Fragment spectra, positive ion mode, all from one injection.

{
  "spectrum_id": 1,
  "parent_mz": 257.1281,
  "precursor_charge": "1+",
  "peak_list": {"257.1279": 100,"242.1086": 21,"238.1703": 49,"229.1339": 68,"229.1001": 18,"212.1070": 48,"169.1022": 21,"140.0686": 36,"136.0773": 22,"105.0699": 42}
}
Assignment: Ion formula C15H17N2O2+; adduct and structure open. A better scan would help confirm this. Eluted at 3.4 min.

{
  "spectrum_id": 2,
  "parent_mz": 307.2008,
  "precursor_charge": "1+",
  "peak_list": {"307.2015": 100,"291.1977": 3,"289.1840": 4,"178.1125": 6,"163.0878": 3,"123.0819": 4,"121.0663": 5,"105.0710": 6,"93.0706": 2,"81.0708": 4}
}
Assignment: Fragments with one fitting formula: 105.0710 C8H9+, 93.0706 C7H9+, 81.0708 C6H9+. Eluted at 3.2 min.

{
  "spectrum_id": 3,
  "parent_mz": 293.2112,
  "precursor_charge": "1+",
  "peak_list": {"276.2048": 32,"275.2002": [100, "C18H27O2+ loss of H2O"],"151.1119": [64, "C10H15O+"],"133.1028": 27,"123.1184": 26,"121.1026": 28,"107.0856": [67, "C8H11+"],"105.0711": 29,"95.0855": [38, "C7H11+"],"81.0701": [54, "C6H9+"]}
}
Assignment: Tentatively the lipid FA 18:4;O (C18H28O3, [M+H]+). Eluted at 3.6 min.

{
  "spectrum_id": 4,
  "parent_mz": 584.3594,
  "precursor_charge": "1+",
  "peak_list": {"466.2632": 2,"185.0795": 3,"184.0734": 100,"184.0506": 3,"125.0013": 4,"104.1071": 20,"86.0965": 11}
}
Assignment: Fragments with one fitting formula: 104.1071 C5H14NO+, 86.0965 C5H12N+. Eluted at 3.5 min.

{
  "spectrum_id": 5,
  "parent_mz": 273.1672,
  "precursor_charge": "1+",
  "peak_list": {"259.1539": [77, "C13H23O5+ loss of CH2"],"250.9386": 53,"232.9283": 81,"227.1277": [79, "C12H19O4+ loss of C2H6O"],"191.1066": [100, "C12H15O2+ loss of C2H10O3"],"173.0987": 57,"163.1140": 83,"149.0965": [45, "C10H13O+"],"145.1013": [60, "C11H13+"],"121.1013": [82, "C9H13+"]}
}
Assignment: Likely formula C14H24O5 ([M+H]+, ion C14H25O5+). Eluted at 3.5 min.

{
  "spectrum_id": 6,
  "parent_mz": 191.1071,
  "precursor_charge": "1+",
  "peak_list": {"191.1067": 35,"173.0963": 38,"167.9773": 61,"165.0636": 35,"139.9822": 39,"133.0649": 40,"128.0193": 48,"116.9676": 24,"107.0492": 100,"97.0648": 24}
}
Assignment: Best ion formula, uncertain: C12H15O2+. Another ion of the same compound would help confirm this. Eluted at 3.5 min.

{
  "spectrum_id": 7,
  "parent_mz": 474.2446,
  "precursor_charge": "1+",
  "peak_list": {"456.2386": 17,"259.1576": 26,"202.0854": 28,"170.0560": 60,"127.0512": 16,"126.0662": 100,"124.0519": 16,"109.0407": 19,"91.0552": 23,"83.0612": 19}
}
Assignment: Fragments with one fitting formula: 91.0552 C7H7+, 83.0612 C4H7N2+. Eluted at 3.3 min.

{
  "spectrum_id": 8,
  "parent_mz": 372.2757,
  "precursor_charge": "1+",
  "peak_list": {"354.2649": [20, "C20H36NO4+ loss of H2O"],"326.1748": 22,"322.2370": [14, "C19H32NO3+ loss of CH6O2"],"240.1592": [15, "C13H22NO3+"],"216.1597": [100, "C11H22NO3+"],"194.0448": 16,"185.1370": 13,"184.1333": [86, "C10H18NO2+"],"166.1227": [24, "C10H16NO+"],"166.0501": [18, "C8H8NO3+"]}
}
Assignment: Best ion formula, uncertain: C20H38NO5+. A better scan would help confirm this. Eluted at 3.7 min.

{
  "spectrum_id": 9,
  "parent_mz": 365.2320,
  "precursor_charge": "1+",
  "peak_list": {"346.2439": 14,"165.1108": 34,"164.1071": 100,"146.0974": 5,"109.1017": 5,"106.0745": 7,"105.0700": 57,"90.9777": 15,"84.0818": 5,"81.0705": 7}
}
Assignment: Fragments with one fitting formula: 109.1017 C8H13+, 105.0700 C8H9+, 81.0705 C6H9+. Eluted at 3.7 min.

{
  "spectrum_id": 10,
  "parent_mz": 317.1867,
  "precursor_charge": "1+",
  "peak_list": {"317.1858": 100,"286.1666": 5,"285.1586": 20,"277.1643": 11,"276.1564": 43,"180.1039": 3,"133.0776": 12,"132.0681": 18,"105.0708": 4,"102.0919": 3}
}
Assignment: Best ion formula, uncertain: C18H25N2O3+. Eluted at 3.5 min.

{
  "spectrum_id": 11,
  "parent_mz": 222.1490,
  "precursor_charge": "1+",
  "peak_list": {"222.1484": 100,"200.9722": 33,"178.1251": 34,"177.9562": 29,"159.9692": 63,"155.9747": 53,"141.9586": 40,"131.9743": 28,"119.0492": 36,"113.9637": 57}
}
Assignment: Best ion formula, uncertain: C13H20NO2+. The call may need more than this one scan. Much of the strong signal is not assigned to this ion. Eluted at 3.3 min.

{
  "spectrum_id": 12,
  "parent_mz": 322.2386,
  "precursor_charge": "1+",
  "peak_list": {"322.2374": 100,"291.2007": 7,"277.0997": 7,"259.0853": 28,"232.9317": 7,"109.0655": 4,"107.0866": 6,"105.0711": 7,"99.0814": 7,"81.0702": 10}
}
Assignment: Best ion formula, uncertain: C19H32NO3+. Eluted at 3.5 min.

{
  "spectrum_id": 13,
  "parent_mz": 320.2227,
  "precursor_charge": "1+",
  "peak_list": {"320.2221": [100, "precursor"],"281.1379": 2,"278.2109": [8, "C17H28NO2+ loss of C2H2O"],"276.1981": 2,"202.1096": 2,"166.0877": 2,"143.0952": 2,"123.1176": [3, "C9H15+"],"91.0548": [2, "C7H7+"],"81.0705": [2, "C6H9+"]}
}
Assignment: Best ion formula, uncertain: C19H30NO3+. Eluted at 3.5 min.

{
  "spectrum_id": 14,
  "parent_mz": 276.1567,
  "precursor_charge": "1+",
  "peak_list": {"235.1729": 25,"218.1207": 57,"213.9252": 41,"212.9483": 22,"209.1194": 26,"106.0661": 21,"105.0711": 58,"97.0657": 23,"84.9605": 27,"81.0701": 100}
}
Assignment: Fragments with one fitting formula: 106.0661 C7H8N+, 97.0657 C6H9O+, 81.0701 C6H9+. Eluted at 3.5 min.

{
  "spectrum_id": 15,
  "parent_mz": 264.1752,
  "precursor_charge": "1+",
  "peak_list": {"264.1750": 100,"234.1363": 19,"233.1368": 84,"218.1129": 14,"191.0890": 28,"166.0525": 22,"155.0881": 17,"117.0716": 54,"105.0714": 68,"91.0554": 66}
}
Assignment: Best ion formula, uncertain: C19H22N+. A better scan would help confirm this. Much of the strong signal is not assigned to this ion. Eluted at 3.7 min.

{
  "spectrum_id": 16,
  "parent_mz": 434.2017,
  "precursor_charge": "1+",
  "peak_list": {"385.1492": [23, "C18H25O9+ loss of CH7NO"],"333.1386": 17,"259.1327": [20, "C16H19O3+"],"250.1526": 21,"249.1482": [100, "C15H21O3+"],"231.1380": [26, "C15H19O2+"],"213.1309": 18,"185.1348": 17,"121.0663": 22,"95.0500": [14, "C6H7O+"]}
}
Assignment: Likely formula C19H28O10 ([M+NH4]+, ion C19H32NO10+). A better scan would help confirm this. Eluted at 3.4 min.

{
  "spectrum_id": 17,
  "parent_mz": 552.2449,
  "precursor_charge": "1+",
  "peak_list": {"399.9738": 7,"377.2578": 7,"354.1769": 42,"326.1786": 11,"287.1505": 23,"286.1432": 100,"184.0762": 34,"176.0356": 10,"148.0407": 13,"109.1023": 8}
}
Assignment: Fragments with one fitting formula: 109.1023 C8H13+. Eluted at 3.3 min.

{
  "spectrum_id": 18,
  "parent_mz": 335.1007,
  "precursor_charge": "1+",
  "peak_list": {"335.0999": [100, "precursor"],"304.1963": 25,"278.1785": 12,"265.1057": 10,"264.0994": [78, "C15H15NNaO2+ loss of C2HNO2"],"202.1090": [14, "C12H14N2O+•"],"193.1415": 10,"121.0660": 10,"105.0709": [25, "C8H9+"],"84.0814": [10, "C5H10N+"]}
}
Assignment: Best ion formula, uncertain: C17H16N2NaO4+. Another ion of the same compound would help confirm this. Eluted at 3.3 min.

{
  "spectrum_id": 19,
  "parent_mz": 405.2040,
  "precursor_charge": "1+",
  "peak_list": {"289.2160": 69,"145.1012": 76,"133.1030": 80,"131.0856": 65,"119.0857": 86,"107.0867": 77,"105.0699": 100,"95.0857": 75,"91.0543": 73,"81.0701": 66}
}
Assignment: Fragments with one fitting formula: 145.1012 C11H13+, 131.0856 C10H11+, 119.0857 C9H11+, 105.0699 C8H9+, 95.0857 C7H11+, 91.0543 C7H7+, 81.0701 C6H9+. Eluted at 3.7 min.

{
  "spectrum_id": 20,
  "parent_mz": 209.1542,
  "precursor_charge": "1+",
  "peak_list": {"209.1537": [9, "precursor"],"191.1431": [31, "C13H19O+ loss of H2O"],"173.1326": [10, "C13H17+ loss of 2 H2O"],"135.0805": [33, "C9H11O+ loss of C4H10O"],"131.0856": [7, "C10H11+ loss of C3H10O2"],"123.0805": [10, "C8H11O+ loss of C5H10O"],"110.0681": 9,"109.1013": [15, "C8H13+"],"109.0649": [100, "C7H9O+"],"84.9598": 17}
}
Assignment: Likely formula C13H20O2 ([M+H]+, ion C13H21O2+). Eluted at 3.2 min.

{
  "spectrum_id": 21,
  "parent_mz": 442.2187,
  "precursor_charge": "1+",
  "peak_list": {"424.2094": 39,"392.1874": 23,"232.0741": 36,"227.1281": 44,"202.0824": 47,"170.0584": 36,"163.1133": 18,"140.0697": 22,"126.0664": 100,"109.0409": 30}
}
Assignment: Losses from the precursor: H2O to 424.2094. Eluted at 3.3 min.

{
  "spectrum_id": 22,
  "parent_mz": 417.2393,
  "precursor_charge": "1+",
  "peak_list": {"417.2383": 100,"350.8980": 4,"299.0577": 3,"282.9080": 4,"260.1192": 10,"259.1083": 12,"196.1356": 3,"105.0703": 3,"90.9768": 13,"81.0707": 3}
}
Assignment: Fragments with one fitting formula: 105.0703 C8H9+, 81.0707 C6H9+. Eluted at 3.4 min.

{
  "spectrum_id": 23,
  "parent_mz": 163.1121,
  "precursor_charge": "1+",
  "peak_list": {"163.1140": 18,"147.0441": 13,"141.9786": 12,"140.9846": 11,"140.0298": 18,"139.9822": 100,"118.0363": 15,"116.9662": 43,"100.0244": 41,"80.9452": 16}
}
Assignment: Best ion formula, uncertain: C11H15O+. Much of the strong signal is not assigned to this ion. Eluted at 3.4 min.

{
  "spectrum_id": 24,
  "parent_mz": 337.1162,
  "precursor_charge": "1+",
  "peak_list": {"337.1182": [39, "precursor"],"320.1128": [12, "C17H17N2NaO3+•"],"319.1051": [100, "C17H16N2NaO3+ loss of H2O"],"264.1043": 26,"250.9427": 19,"232.9324": 24,"172.0758": [32, "C11H10NO+"],"109.1022": [19, "C8H13+"],"105.0700": [34, "C8H9+"],"93.0707": [11, "C7H9+"]}
}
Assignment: Likely formula C17H18N2O4 ([M+Na]+, ion C17H18N2NaO4+). Eluted at 3.4 min.

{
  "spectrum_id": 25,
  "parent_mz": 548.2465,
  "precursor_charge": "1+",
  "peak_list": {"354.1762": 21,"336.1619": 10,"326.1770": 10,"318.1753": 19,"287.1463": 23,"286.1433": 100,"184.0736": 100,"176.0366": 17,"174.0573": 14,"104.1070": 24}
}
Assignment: Fragments with one fitting formula: 104.1070 C5H14NO+. Eluted at 3.5 min.

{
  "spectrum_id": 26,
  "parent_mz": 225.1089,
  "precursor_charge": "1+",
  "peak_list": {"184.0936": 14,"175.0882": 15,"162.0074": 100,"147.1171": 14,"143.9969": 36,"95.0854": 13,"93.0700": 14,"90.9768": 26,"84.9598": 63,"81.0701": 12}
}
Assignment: Best ion formula, uncertain: C10H18NaO4+. Another ion of the same compound would help confirm this. Much of the strong signal is not assigned to this ion. Eluted at 3.6 min.

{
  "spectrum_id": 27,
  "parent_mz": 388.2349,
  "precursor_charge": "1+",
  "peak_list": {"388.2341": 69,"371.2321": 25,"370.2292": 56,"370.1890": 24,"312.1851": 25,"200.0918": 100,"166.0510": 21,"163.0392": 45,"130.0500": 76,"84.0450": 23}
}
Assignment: Fragments with one fitting formula: 130.0500 C5H8NO3+, 84.0450 C4H6NO+. Eluted at 3.2 min.

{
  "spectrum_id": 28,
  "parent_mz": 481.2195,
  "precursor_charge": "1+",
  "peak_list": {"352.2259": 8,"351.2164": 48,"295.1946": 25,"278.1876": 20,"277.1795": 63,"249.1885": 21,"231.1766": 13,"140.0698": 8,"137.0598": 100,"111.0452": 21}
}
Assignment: Unknown. Eluted at 3.6 min.

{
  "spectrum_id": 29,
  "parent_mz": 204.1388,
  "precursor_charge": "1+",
  "peak_list": {"204.1385": [100, "precursor"],"186.1278": [7, "C13H16N+ loss of H2O"],"148.0760": [12, "C9H10NO+ loss of C4H8"],"139.9824": 18,"136.0757": [15, "C8H10NO+ loss of C5H8"],"122.0598": [9, "C7H8NO+ loss of C6H10"],"120.0812": [8, "C8H10N+ loss of C5H8O"],"113.9638": 8,"94.0653": [9, "C6H8N+"],"93.0699": [9, "C7H9+"]}
}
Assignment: Best ion formula, uncertain: C13H18NO+. Another ion of the same compound would help confirm this. Eluted at 3.5 min.

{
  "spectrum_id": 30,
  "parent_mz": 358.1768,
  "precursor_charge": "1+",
  "peak_list": {"340.2524": 10,"313.1225": 11,"224.9432": 19,"202.1437": 69,"186.1508": 10,"185.1390": 18,"184.1333": [90, "C10H18NO2+"],"166.1232": [33, "C10H16NO+"],"166.0498": [100, "C8H8NO3+"],"105.0712": 20}
}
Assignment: Likely formula C19H23N3O4 ([M+H]+, ion C19H24N3O4+). A better scan would help confirm this. Eluted at 3.3 min.

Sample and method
Sample origin: Zea mays
Mass spectrometer: Q-Exactive
Preparation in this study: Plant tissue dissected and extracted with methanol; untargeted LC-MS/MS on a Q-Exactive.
Extract: methanol
Treatment: untreated control
Material: corn plant tissue
Study: Corn-Bacillus Interaction V
